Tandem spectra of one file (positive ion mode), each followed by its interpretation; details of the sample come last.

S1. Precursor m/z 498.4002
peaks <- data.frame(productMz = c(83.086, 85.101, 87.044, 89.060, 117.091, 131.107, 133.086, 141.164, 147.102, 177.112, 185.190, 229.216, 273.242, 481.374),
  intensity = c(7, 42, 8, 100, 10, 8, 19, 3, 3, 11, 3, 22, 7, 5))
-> Tentatively CCCCCCCCCCCOCCOCCOCCOCCOCCOCCOCCO or a related isomer (C25H52O8, [M+NH4]+). Estimated probability 0.51. RT 10.6 min.
Fragment ions: 83.086 = C6H11+; 85.101 = C6H13+; 87.044 = C4H7O2+; 89.060 = C4H9O2+; 117.091 = C6H13O2+; 131.107 = C7H15O2+; 133.086 = C6H13O3+; 177.112 = C8H17O4+; 229.216 = C14H29O2+; 273.242 = C16H33O3+; 481.374 = C25H53O8+ loss of NH3

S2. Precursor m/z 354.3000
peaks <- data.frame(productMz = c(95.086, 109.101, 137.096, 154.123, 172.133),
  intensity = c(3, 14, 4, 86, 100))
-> Tentatively 2-[1-[(dodecanoylamino)methyl]cyclohexyl]acetic acid, CCCCCCCCCCCC(=O)NCC1(CC(=O)O)CCCCC1 or a related isomer (C21H39NO3, [M+H]+). Estimated probability 0.50. RT 10.7 min.
Ranked candidates for C21H39NO3 [M+H]+: 2-[1-[(dodecanoylamino)methyl]cyclohexyl]acetic acid, CCCCCCCCCCCC(=O)NCC1(CC(=O)O)CCCCC1 0.50; none of these 0.50
Fragment ions: 109.101 = C8H13+; 137.096 = C9H13O+; 154.123 = C9H16NO+; 172.133 = C9H18NO2+

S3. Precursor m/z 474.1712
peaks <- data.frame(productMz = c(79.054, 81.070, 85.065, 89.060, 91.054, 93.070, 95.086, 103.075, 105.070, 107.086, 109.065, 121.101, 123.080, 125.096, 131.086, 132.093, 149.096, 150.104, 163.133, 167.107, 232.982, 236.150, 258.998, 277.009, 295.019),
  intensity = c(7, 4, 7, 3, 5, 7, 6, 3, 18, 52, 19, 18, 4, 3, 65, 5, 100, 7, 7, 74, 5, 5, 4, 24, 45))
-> Fragments with one fitting formula: 167.107 C10H15O2+, 163.133 C8H19O3+, 149.096 C10H13O+, 131.086 C10H11+, 121.101 C9H13+, 109.065 C7H9O+, 107.086 C8H11+, 105.070 C8H9+, 95.086 C7H11+, 93.070 C7H9+, 91.054 C7H7+, 85.065 C5H9O+, 79.054 C6H7+. RT 10.5 min.

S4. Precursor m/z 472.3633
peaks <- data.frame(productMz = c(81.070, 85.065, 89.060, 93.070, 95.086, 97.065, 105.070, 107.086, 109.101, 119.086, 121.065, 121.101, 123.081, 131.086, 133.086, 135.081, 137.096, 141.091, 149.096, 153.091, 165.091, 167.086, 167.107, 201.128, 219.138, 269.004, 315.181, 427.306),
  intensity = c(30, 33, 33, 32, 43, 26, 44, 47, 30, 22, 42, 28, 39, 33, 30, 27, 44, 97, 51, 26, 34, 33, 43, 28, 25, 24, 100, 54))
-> Best ion formula, uncertain: C26H50NO6+. A better scan would help confirm this. Estimated probability 0.87. RT 10.5 min.
Fragment ions: 81.070 = C6H9+; 85.065 = C5H9O+; 93.070 = C7H9+; 95.086 = C7H11+; 97.065 = C6H9O+; 105.070 = C8H9+; 107.086 = C8H11+; 109.101 = C8H13+; 119.086 = C9H11+; 121.065 = C8H9O+; 121.101 = C9H13+; 123.081 = C8H11O+; 131.086 = C10H11+; 135.081 = C9H11O+; 137.096 = C9H13O+; 141.091 = C8H13O2+; 149.096 = C10H13O+; 153.091 = C9H13O2+; 165.091 = C10H13O2+; 167.086 = C13H11+; 167.107 = C10H15O2+; 201.128 = C14H17O+; 219.138 = C14H19O2+; 315.181 = C16H27O6+; 427.306 = C24H43O6+ loss of C2H7N

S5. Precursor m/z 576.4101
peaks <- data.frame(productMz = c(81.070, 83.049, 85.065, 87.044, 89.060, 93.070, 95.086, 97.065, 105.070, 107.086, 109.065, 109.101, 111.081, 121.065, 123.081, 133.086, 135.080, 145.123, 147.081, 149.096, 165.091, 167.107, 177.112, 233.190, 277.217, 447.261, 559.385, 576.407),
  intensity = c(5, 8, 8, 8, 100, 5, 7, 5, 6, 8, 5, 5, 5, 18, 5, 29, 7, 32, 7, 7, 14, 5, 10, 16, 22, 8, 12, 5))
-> Tentatively CCCCCCCCc1ccc(OCCOCCOCCOCCOCCOCCOCCOCCO)cc1 or a related isomer (C30H54O9, [M+NH4]+). Estimated probability 0.51. RT 10.5 min.
Ranked candidates for C30H54O9 [M+NH4]+: CCCCCCCCc1ccc(OCCOCCOCCOCCOCCOCCOCCOCCO)cc1 0.09; Anapoe-X-114, CC(C)(C)CC(C)(C)c1ccc(OCCOCCOCCOCCOCCOCCOCCOCCO)cc1 0.09; none of these 0.82
Fragment ions: 81.070 = C6H9+; 83.049 = C5H7O+; 85.065 = C5H9O+; 87.044 = C4H7O2+; 89.060 = C4H9O2+; 93.070 = C7H9+; 95.086 = C7H11+; 97.065 = C6H9O+; 105.070 = C8H9+; 107.086 = C8H11+; 109.065 = C7H9O+; 109.101 = C8H13+; 111.081 = C7H11O+; 121.065 = C8H9O+; 123.081 = C8H11O+; 133.086 = C6H13O3+; 135.080 = C9H11O+; 145.123 = C8H17O2+; 147.081 = C10H11O+; 149.096 = C10H13O+; 165.091 = C10H13O2+; 167.107 = C10H15O2+; 177.112 = C8H17O4+; 233.190 = C16H25O+; 277.217 = C18H29O2+; 559.385 = C30H55O9+ loss of NH3; 576.407 = C30H58NO9+ precursor

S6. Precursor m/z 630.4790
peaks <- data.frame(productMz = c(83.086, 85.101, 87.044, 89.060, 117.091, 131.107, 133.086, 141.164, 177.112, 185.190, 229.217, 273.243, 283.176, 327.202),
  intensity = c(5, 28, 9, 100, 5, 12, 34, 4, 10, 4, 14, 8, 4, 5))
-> Tentatively CCCCCCCCCCCOCCOCCOCCOCCOCCOCCOCCOCCOCCOCCO or a related isomer (C31H64O11, [M+NH4]+). Class: Organooxygen compounds. Estimated probability 0.52. RT 10.6 min.
Fragment ions: 83.086 = C6H11+; 85.101 = C6H13+; 87.044 = C4H7O2+; 89.060 = C4H9O2+; 117.091 = C6H13O2+; 131.107 = C7H15O2+; 133.086 = C6H13O3+; 177.112 = C8H17O4+; 229.217 = C14H29O2+; 273.243 = C16H33O3+; 327.202 = C14H31O8+

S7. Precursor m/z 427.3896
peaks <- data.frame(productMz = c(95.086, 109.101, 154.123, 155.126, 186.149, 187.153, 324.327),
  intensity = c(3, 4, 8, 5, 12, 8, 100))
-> Tentatively carboxymethyl-dimethyl-[3-(octadecanoylamino)propyl]azanium, CCCCCCCCCCCCCCCCCC(=O)NCCC[N+](C)(C)CC(=O)[O-] or a related isomer (C25H50N2O3, [M+H]+). Class: Carboxylic acids and derivatives. Estimated probability 0.57. RT 10.6 min.
Ranked candidates for C25H50N2O3 [M+H]+: carboxymethyl-dimethyl-[3-(octadecanoylamino)propyl]azanium, CCCCCCCCCCCCCCCCCC(=O)NCCC[N+](C)(C)CC(=O)[O-] 0.57; CC(C)CCCCCCCCCCCCCCC(=O)NCCC[N+](C)(C)CC(=O)[O-] 0.03; none of these 0.40
Fragment ions: 109.101 = C8H13+; 154.123 = C9H16NO+; 186.149 = C10H20NO2+; 324.327 = C21H42NO+

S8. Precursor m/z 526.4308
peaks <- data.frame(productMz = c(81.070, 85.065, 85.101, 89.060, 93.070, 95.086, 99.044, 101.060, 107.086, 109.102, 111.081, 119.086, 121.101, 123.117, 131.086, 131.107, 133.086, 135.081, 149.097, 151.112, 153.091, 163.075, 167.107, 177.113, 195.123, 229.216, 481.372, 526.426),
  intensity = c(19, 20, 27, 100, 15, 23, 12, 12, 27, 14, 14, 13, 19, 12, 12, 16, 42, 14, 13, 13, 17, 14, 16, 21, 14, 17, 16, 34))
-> C27H60NO8+; most likely C27H56O8 as [M+NH4]+. No structure assigned. Class: Organooxygen compounds. A better scan would help confirm this. Estimated probability 0.87. RT 10.6 min.
Ranked candidates for C27H56O8 [M+NH4]+: CCCCCCCCCCOCCOCCOCCOCCOCCOCCOCCOC(C)C 0.10; none of these 0.90
Fragment ions: 81.070 = C6H9+; 85.065 = C5H9O+; 85.101 = C6H13+; 93.070 = C7H9+; 95.086 = C7H11+; 99.044 = C5H7O2+; 101.060 = C5H9O2+; 107.086 = C8H11+; 109.102 = C8H13+; 111.081 = C7H11O+; 119.086 = C9H11+; 121.101 = C9H13+; 123.117 = C9H15+; 131.086 = C10H11+; 131.107 = C7H15O2+; 135.081 = C9H11O+; 149.097 = C10H13O+; 151.112 = C10H15O+; 153.091 = C9H13O2+; 163.075 = C10H11O2+; 167.107 = C10H15O2+; 195.123 = C8H19O5+; 229.216 = C14H29O2+; 526.426 = C27H60NO8+ precursor

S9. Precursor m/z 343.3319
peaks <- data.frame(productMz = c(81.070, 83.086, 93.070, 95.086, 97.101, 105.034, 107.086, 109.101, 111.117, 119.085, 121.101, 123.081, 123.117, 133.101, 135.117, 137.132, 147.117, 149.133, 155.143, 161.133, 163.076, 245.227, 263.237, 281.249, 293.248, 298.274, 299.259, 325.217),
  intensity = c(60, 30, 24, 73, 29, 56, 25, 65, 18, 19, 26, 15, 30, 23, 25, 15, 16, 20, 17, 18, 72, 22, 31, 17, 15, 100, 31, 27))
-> Losses from the precursor: C2H7N to 298.274. Candidate ion formulas, none certain: C20H43N2O2+ (83% of fragment height). Top candidate: [M+H]+ of C20H42N2O2. Assuming C20H43N2O2+: main product ions: 298.274 C18H36NO2+, 161.133 C12H17+, 155.143 C10H19O+, 149.133 C11H17+, 147.117 C11H15+, 137.132 C10H17+, 135.117 C10H15+, 133.101 C10H13+, 123.117 C9H15+, 123.081 C8H11O+, 121.101 C9H13+, 119.085 C9H11+, 111.117 C8H15+, 109.101 C8H13+, 107.086 C8H11+, 97.101 C7H13+, 95.086 C7H11+, 93.070 C7H9+, 83.086 C6H11+, 81.070 C6H9+. RT 10.6 min.

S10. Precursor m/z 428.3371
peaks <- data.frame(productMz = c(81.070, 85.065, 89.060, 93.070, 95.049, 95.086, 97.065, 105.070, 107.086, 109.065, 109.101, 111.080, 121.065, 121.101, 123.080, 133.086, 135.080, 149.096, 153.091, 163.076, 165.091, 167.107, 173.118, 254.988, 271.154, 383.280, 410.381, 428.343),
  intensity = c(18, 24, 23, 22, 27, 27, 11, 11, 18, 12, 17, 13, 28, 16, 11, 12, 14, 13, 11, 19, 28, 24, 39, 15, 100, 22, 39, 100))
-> Losses from the precursor: C2H7N to 383.280. Fragments with one fitting formula: 173.118 C9H17O3+, 167.107 C10H15O2+, 165.091 C10H13O2+, 153.091 C9H13O2+, 149.096 C10H13O+, 135.080 C9H11O+, 133.086 C6H13O3+, 123.080 C8H11O+, 121.101 C9H13+, 121.065 C8H9O+, 111.080 C7H11O+, 109.101 C8H13+, 109.065 C7H9O+, 107.086 C8H11+, 105.070 C8H9+, 97.065 C6H9O+, 95.086 C7H11+, 95.049 C6H7O+, 93.070 C7H9+, 89.060 C4H9O2+, 85.065 C5H9O+, 81.070 C6H9+. Commonly read as 89.060 (polyethylene glycol unit), though other structures fit. RT 10.5 min.

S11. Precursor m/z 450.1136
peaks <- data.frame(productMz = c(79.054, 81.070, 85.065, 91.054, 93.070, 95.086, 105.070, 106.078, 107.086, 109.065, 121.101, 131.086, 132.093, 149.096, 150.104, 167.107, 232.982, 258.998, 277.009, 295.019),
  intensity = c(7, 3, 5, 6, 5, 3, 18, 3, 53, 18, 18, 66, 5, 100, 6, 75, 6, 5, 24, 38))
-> Fragments with one fitting formula: 167.107 C10H15O2+, 149.096 C10H13O+, 131.086 C10H11+, 121.101 C9H13+, 109.065 C7H9O+, 107.086 C8H11+, 105.070 C8H9+, 93.070 C7H9+, 91.054 C7H7+, 85.065 C5H9O+, 79.054 C6H7+. Candidate ion formulas, none certain: C28H17FNO4+ (94% of fragment height); C22H25ClNO5S+ (100% of fragment height). RT 10.5 min.

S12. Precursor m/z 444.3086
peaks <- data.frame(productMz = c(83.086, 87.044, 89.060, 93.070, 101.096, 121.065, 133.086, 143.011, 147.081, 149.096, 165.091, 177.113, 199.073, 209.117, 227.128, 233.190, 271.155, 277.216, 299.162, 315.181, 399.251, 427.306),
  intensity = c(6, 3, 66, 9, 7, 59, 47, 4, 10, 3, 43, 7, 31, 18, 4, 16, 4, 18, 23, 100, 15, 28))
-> Best ion formula, uncertain: C20H47NO7P+. A better scan would help confirm this. Estimated probability 0.83. RT 10.5 min.
Fragment ions: 83.086 = C6H11+; 89.060 = C4H9O2+; 93.070 = C7H9+; 101.096 = C6H13O+; 121.065 = C8H9O+; 133.086 = C6H13O3+; 147.081 = C10H11O+; 165.091 = C10H13O2+; 177.113 = C8H17O4+; 199.073 = C6H16O5P+; 209.117 = C12H17O3+; 233.190 = C16H25O+; 277.216 = C18H29O2+; 299.162 = C12H28O6P+; 399.251 = C18H40O7P+ loss of C2H7N

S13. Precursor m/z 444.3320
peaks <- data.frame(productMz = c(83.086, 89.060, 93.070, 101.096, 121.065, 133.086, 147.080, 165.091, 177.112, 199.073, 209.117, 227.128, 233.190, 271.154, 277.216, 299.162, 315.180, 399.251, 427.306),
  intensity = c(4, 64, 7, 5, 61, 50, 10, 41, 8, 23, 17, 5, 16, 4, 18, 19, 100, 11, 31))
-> [M+NH4]+ of C24H42O6, probably CC(C)(C)CC(C)(C)c1ccc(OCCOCCOCCOCCOCCO)cc1. Class: Benzene and substituted derivatives. Estimated probability 0.75. RT 10.5 min.
Ranked candidates for C24H42O6 [M+NH4]+: CC(C)(C)CC(C)(C)c1ccc(OCCOCCOCCOCCOCCO)cc1 0.75; none of these 0.25
Fragment ions: 83.086 = C6H11+; 93.070 = C7H9+; 101.096 = C6H13O+; 121.065 = C8H9O+; 147.080 = C10H11O+; 165.091 = C10H13O2+; 209.117 = C12H17O3+; 227.128 = C12H19O4+; 233.190 = C16H25O+; 315.180 = C16H27O6+; 427.306 = C24H43O6+ loss of NH3

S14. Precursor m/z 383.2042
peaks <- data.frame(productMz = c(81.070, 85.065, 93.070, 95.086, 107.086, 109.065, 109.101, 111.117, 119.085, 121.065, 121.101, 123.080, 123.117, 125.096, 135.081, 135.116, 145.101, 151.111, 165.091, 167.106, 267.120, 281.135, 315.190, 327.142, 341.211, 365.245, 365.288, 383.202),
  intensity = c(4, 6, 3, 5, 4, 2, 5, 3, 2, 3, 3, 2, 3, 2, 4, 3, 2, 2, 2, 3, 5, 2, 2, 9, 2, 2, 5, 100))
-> Tentatively Tributyl citrate, CCCCOC(=O)CC(O)(CC(=O)OCCCC)C(=O)OCCCC or a related isomer (C18H32O7, [M+Na]+). A better scan would help confirm this. Estimated probability 0.52. RT 10.6 min.
Ranked candidates for C18H32O7 [M+Na]+: Tributyl citrate, CCCCOC(=O)CC(O)(CC(=O)OCCCC)C(=O)OCCCC 0.10; none of these 0.90
Fragment ions: 81.070 = C6H9+; 85.065 = C5H9O+; 93.070 = C7H9+; 95.086 = C7H11+; 107.086 = C8H11+; 109.065 = C7H9O+; 109.101 = C8H13+; 111.117 = C8H15+; 119.085 = C9H11+; 121.065 = C8H9O+; 121.101 = C9H13+; 123.080 = C8H11O+; 123.117 = C9H15+; 125.096 = C8H13O+; 135.081 = C9H11O+; 135.116 = C10H15+; 145.101 = C11H13+; 151.111 = C10H15O+; 165.091 = C10H13O2+; 167.106 = C10H15O2+; 267.120 = C12H20NaO5+; 281.135 = C13H22NaO5+; 327.142 = C14H24NaO7+ loss of C4H8; 383.202 = C18H32NaO7+ precursor

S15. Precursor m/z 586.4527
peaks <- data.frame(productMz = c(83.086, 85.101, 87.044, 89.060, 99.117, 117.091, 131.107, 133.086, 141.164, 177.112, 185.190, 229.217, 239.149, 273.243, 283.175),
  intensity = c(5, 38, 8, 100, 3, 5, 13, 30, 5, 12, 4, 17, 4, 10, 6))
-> Tentatively CCCCCCCCCCCOCCOCCOCCOCCOCCOCCOCCOCCOCCO or a related isomer (C29H60O10, [M+NH4]+). Class: Organooxygen compounds. Estimated probability 0.51. RT 10.6 min.
Fragment ions: 83.086 = C6H11+; 85.101 = C6H13+; 87.044 = C4H7O2+; 89.060 = C4H9O2+; 117.091 = C6H13O2+; 131.107 = C7H15O2+; 133.086 = C6H13O3+; 141.164 = C10H21+; 177.112 = C8H17O4+; 185.190 = C12H25O+; 229.217 = C14H29O2+; 239.149 = C10H23O6+; 273.243 = C16H33O3+; 283.175 = C12H27O7+

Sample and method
Source given for the study: environmental samples
Mass spectrometer: Q Exactive
Study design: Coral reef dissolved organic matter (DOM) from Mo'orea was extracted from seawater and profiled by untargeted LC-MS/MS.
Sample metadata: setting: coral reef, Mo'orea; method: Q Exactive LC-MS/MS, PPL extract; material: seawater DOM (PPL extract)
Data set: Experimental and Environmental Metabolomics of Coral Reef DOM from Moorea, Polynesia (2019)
